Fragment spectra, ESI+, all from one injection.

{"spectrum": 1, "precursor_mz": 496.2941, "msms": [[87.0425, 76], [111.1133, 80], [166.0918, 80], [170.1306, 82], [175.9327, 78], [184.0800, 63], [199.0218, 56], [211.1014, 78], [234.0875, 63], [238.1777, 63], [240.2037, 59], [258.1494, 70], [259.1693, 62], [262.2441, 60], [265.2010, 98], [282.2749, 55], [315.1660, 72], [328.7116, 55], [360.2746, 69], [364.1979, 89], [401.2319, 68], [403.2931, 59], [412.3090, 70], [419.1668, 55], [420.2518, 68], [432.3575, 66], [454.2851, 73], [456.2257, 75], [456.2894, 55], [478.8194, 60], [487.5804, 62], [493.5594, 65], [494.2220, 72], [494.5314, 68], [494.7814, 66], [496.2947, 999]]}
Ion formula probably C28H44NNaO3P+. This ion alone may not settle the call. Observed at 9.0 min.

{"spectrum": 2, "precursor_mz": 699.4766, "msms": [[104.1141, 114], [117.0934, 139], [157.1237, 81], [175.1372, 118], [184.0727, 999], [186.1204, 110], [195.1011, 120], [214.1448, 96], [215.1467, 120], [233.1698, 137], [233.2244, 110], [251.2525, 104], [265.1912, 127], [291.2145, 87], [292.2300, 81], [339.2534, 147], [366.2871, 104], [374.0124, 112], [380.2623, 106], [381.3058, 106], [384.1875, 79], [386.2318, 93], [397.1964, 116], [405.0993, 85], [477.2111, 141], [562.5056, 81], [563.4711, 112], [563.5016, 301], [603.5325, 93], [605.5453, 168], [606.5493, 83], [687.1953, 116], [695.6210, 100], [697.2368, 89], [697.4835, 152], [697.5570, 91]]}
Ion formula probably C37H68N2O8P+. Observed at 9.2 min.
Peak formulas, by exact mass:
  157.1237 C9H17O2+
  184.0727 C5H15NO4P+
  195.1011 C11H15O3+
  214.1448 C11H20NO3+
  291.2145 C15H31O5+
  386.2318 C16H37NO7P+

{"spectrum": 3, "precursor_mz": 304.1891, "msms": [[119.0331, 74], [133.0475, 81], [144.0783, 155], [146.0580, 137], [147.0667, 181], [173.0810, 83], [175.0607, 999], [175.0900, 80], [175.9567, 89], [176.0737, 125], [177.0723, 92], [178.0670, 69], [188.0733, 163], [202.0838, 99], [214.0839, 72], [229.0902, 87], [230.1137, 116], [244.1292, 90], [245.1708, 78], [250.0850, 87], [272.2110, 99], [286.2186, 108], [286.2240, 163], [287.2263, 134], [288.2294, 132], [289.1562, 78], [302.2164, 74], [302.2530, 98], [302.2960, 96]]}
Ion formula probably C18H26NO3+. Much of the strong signal is not assigned to this ion. Observed at 9.2 min.

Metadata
Source given for the study: Homo sapiens
MS platform: maXis
Preparation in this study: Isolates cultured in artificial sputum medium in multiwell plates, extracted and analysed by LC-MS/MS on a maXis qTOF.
Material: culture
Medium: artificial sputum medium
Study: CF Strains ASM Media
Tags: Cystic Fibrosis, isolates, pathogen
Accession: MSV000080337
